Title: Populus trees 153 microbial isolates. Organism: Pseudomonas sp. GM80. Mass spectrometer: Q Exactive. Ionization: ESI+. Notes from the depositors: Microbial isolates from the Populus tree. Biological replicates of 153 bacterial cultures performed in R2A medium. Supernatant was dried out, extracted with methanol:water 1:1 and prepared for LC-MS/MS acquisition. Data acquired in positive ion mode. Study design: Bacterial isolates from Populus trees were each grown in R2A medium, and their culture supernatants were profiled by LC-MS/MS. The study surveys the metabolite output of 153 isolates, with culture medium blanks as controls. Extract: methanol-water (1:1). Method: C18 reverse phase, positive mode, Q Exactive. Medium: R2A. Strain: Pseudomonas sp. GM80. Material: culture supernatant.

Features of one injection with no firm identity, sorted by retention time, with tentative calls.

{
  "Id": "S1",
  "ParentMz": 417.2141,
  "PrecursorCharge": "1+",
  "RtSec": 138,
  "data": {"127.087": [590, "C6H11N2O+"],"129.102": 50,"136.062": 44,"143.118": [76, "C7H15N2O+"],"150.059": 34,"155.082": [999, "C7H11N2O2+"],"156.085": 37,"171.113": [48, "C8H15N2O2+"],"183.149": 36,"185.092": 36,"189.124": [49, "C8H17N2O3+"],"201.123": [51, "C9H17N2O3+"],"211.144": [53, "C11H19N2O2+"],"213.087": [61, "C9H13N2O4+"],"229.119": 38,"240.171": [130, "C12H22N3O2+"],"247.129": [73, "C10H19N2O5+"],"263.142": [60, "C19H19O+"],"268.166": [260, "C13H22N3O3+"],"320.124": 36,"360.196": 49,"417.216": [65, "C21H29N4O5+ (precursor)"]}
}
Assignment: Likely formula C21H28N4O5 ([M+H]+, ion C21H29N4O5+). A better scan would help confirm this. (p = 0.89).
Candidates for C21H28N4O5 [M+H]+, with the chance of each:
O=C(O)CNC(=O)C1CCCN1C(=O)C(Cc1ccccc1)NC(=O)C1CCCN1: 42%
not listed: 58%

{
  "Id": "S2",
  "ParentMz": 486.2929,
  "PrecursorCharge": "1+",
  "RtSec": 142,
  "data": {"129.102": 79,"143.118": [128, "C7H15N2O+"],"171.077": [283, "C7H11N2O3+"],"171.113": [122, "C8H15N2O2+"],"195.149": [71, "C11H19N2O+"],"199.144": [195, "C10H19N2O2+"],"203.139": [108, "C9H19N2O3+"],"207.113": 36,"223.144": [75, "C12H19N2O2+"],"227.139": [244, "C11H19N2O3+"],"245.114": [163, "C10H17N2O5+"],"256.166": [152, "C12H22N3O3+"],"260.161": [50, "C11H22N3O4+"],"284.161": [835, "C13H22N3O4+"],"285.165": 66,"355.198": [64, "C16H27N4O5+"],"369.250": [498, "C18H33N4O4+"],"370.253": 62,"373.209": [999, "C16H29N4O6+"],"374.212": 106,"397.245": [192, "C19H33N4O5+"],"486.293": [442, "C22H40N5O7+ (precursor)"]}
}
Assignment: Likely formula C22H39N5O7 ([M+H]+, ion C22H40N5O7+). (p = 0.88)

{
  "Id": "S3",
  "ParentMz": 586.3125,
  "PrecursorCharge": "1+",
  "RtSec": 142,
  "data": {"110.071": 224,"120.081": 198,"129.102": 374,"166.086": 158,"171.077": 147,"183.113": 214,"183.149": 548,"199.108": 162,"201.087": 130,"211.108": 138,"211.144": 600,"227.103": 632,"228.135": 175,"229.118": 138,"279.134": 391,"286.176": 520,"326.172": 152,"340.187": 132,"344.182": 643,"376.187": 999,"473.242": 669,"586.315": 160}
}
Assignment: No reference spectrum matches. Ranked ion formulas (unconfirmed): C31H44N3O8+ (100% of fragment height). Fragments with one fitting formula: 171.077 C7H11N2O3+, 110.071 C5H8N3+. Possible markers: 110.071 (histidine immonium).
